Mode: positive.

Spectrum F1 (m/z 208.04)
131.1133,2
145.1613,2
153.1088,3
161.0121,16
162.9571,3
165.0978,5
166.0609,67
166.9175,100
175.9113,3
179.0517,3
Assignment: Reads as inorganic or metal-containing ion. This scan alone may not settle the call. Eluted at 23.7 min.

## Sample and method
Organism: Thalassiosira pseudonana
Instrument: Thermo Scientific LTQ FT Ultra
Sample metadata: method: reverse phase LC, LTQ FT Ultra, ESI positive; extract: 90:10 water:acetonitrile
Project: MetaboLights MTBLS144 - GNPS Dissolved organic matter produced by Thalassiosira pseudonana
Tags: Thalassiosira pseudonana
